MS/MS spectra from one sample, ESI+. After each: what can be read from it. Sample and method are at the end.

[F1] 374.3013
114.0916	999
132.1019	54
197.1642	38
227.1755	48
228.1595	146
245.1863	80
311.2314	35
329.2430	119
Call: Tentative formulas, best first: C19H40N3O4+, score 0.23. Neutral losses: C2H7N to 329.2430. By mass alone: 132.1019 C6H14NO2+, 114.0916 C6H12NO+. RT = 5.0 min

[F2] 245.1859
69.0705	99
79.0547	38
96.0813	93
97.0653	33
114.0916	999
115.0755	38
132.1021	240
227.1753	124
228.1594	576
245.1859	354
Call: Peaks explained: 228.1594 C12H22NO3+, 132.1021 C6H14NO2+, 114.0916 C6H12NO+. [M+H]+ of C12H24N2O3; a weak lead is N-(6-aminohexanoyl)-6-aminohexanoic acid, NCCCCCC(=O)NCCCCCC(=O)O or something close to it. Class: Fatty Acyls. (p = 0.53). RT = 5.0 min.
Candidates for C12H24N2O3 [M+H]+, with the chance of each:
- 43% N-(6-aminohexanoyl)-6-aminohexanoic acid, NCCCCCC(=O)NCCCCCC(=O)O
- 57% not listed

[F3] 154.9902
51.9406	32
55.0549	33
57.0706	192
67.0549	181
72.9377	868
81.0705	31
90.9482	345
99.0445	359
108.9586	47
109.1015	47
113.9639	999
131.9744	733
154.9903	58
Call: Reads as inorganic or metal-containing ion. (p = 0.80). RT = 5.0 min

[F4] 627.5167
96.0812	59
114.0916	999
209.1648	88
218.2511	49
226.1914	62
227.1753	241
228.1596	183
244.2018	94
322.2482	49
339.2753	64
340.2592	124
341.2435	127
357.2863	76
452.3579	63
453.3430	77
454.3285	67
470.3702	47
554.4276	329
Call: By mass alone: 114.0916 C6H12NO+, 96.0812 C6H10N+. RT = 5.0 min

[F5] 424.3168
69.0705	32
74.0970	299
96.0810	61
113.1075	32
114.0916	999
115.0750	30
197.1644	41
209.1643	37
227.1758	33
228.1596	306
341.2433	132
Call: Tentative formulas, best first: C23H42N3O4+, score 0.78. Top candidate: [M+H]+ of C23H41N3O4. By mass alone: 114.0916 C6H12NO+, 96.0810 C6H10N+, 74.0970 C4H12N+. RT = 5.0 min

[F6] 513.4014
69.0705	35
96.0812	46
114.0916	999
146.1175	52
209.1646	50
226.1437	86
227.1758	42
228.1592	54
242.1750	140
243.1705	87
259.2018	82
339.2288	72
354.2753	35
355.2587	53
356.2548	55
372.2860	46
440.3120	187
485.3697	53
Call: Tentative formulas, best first: C27H53N4O5+, score 0.40. By mass alone: 146.1175 C7H16NO2+, 114.0916 C6H12NO+. RT = 5.0 min

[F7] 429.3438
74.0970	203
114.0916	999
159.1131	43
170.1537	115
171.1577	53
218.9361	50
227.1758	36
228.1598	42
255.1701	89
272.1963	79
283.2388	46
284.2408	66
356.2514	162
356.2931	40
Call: Best ion formula, uncertain: C22H45N4O4+. This ion alone may not settle the call. (p = 0.61). RT = 5.0 min

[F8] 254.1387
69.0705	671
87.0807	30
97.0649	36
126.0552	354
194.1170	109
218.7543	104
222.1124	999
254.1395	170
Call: Best ion formula, uncertain: C13H20NO4+. (p = 0.88). RT = 5.0 min.
Candidates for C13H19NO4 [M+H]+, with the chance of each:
- 15% methyl 6-(3,4-dimethyl-2,5-dioxopyrrol-1-yl)hexanoate, COC(=O)CCCCCN1C(=O)C(C)=C(C)C1=O
- 85% not listed

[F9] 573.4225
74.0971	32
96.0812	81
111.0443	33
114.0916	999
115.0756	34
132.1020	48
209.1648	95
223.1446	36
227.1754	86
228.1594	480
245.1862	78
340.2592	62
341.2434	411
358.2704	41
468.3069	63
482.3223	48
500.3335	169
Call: C29H57N4O7+; most likely C29H53N3O7 as [M+NH4]+. No structure assigned. A better scan would help confirm this. (p = 0.79). RT = 5.0 min.
Candidates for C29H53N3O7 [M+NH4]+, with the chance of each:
- 11% COC(=O)CCCCCNC(=O)CCCCCNC(=O)CCCCCNC(=O)CCCCC(=O)OC(C)(C)C (in silico)
- 89% not listed

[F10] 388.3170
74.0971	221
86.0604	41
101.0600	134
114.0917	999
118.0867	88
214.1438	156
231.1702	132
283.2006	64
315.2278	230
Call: Tentative formulas, best first: C20H42N3O4+, score 0.10. By mass alone: 114.0917 C6H12NO+, 101.0600 C5H9O2+, 74.0971 C4H12N+. RT = 5.0 min

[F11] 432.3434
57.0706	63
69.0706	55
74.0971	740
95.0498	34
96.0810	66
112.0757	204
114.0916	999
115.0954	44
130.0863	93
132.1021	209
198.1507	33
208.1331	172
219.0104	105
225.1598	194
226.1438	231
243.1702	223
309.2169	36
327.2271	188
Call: Tentative formulas, best first: C22H46N3O5+, score 0.69. By mass alone: 132.1021 C6H14NO2+, 114.0916 C6H12NO+, 74.0971 C4H12N+. RT = 5.0 min

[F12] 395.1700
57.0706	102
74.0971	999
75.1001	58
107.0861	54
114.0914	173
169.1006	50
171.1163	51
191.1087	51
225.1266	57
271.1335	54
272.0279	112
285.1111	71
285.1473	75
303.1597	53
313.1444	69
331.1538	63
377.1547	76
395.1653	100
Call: Ion formula C20H27O8+; adduct and structure open. A better scan would help confirm this. Much of the strong signal is not assigned to this ion. RT = 5.1 min

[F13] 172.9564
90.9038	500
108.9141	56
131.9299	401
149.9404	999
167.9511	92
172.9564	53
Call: Reads as inorganic or metal-containing ion. (p = 0.80). RT = 5.1 min

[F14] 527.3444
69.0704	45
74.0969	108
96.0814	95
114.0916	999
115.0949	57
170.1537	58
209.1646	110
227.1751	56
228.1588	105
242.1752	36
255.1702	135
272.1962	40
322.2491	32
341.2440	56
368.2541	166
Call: Best ion formula, uncertain: C26H47N4O7+. This ion alone may not settle the call. (p = 0.69). RT = 5.1 min

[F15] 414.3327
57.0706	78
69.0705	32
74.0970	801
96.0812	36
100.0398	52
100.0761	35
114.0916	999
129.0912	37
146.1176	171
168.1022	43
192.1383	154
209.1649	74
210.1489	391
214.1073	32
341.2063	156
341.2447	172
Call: Tentative formulas, best first: C22H44N3O4+, score 0.59. Top candidate: [M+H]+ of C22H43N3O4. By mass alone: 146.1176 C7H16NO2+, 114.0916 C6H12NO+, 74.0970 C4H12N+. RT = 5.1 min

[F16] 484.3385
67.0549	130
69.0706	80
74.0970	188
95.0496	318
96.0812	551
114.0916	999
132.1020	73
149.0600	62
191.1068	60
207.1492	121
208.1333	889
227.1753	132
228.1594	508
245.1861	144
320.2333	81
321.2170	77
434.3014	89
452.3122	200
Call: Fragment formulas: 208.1333 C12H18NO2+, 114.0916 C6H12NO+. C25H46N3O6+; most likely C25H45N3O6 as [M+H]+. No structure assigned. (p = 0.85). RT = 5.1 min

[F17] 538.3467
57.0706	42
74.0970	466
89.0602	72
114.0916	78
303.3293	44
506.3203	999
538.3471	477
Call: By mass alone: 114.0916 C6H12NO+, 89.0602 C4H9O2+, 74.0970 C4H12N+. RT = 5.1 min

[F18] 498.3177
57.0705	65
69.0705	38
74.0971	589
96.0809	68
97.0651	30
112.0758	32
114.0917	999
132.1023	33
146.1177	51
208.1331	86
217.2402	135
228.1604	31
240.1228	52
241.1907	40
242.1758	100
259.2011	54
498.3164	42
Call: Assigned ions: 114.0917 C6H12NO+, 74.0971 C4H12N+. Best ion formula, uncertain: C25H44N3O7+. (p = 0.55). RT = 5.1 min

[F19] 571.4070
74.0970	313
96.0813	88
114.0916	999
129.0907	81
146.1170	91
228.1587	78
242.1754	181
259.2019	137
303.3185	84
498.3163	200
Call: C29H55N4O7+; most likely C29H54N4O7 as [M+H]+. No structure assigned. A better scan would help confirm this. (p = 0.81). RT = 5.1 min.
Candidates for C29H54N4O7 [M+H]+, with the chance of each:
- 35% CC(C)(C)OC(=O)NCCCCCC(=O)NCCCCCC(=O)NCCCCCC(=O)NCCCCCC(=O)O
- 65% not listed

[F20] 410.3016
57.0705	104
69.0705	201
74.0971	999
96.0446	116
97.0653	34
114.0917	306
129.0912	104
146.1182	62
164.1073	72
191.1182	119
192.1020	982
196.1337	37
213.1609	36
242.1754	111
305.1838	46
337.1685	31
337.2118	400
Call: Peaks explained: 192.1020 C11H14NO2+, 74.0971 C4H12N+. Best ion formula, uncertain: C22H40N3O4+. (p = 0.59). RT = 5.1 min

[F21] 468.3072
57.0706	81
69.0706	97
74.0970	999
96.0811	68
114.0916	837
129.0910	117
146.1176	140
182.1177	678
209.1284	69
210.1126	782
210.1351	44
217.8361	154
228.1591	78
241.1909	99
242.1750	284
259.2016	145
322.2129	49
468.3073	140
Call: Peaks explained: 210.1126 C11H16NO3+, 114.0916 C6H12NO+, 74.0970 C4H12N+. C24H42N3O6+; most likely C24H41N3O6 as [M+H]+. No structure assigned. Class: Carboxylic acids and derivatives. (p = 0.81). RT = 5.1 min.
Candidates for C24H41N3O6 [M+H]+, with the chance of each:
- 14% COC(=O)CCCCCNC(=O)CCCCCNC(=O)CCCCCN1C(=O)CC(C)C1=O (in silico)
- 86% not listed

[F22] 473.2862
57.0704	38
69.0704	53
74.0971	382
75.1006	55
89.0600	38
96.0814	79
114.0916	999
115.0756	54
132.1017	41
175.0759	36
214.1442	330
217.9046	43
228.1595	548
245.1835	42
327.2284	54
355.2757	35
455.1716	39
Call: Tentative formulas, best first: C23H41N2O8+, score 0.57. By mass alone: 114.0916 C6H12NO+, 96.0814 C6H10N+, 74.0971 C4H12N+. RT = 5.1 min

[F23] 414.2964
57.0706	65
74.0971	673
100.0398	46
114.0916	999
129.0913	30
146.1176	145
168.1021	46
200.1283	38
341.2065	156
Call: C21H40N3O5+; most likely C21H39N3O5 as [M+H]+. No structure assigned. (p = 0.77). RT = 5.1 min

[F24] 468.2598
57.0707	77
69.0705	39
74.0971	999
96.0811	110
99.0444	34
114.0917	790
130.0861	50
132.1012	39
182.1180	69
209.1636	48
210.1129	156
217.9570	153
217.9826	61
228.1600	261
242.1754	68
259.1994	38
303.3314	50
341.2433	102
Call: By mass alone: 114.0917 C6H12NO+, 96.0811 C6H10N+, 74.0971 C4H12N+. RT = 5.1 min

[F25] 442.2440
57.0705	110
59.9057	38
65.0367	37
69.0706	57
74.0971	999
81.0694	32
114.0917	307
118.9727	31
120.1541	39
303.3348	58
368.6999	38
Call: Tentative formulas, best first: C22H36NO8+, score 0.61. By mass alone: 114.0917 C6H12NO+, 74.0971 C4H12N+, 57.0705 C4H9+. RT = 5.1 min

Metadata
Source given for the study: environmental samples
MS platform: Q Exactive
Setting: shipboard incubation experiment
Method: LC-MS/MS positive mode, Q Exactive
Material: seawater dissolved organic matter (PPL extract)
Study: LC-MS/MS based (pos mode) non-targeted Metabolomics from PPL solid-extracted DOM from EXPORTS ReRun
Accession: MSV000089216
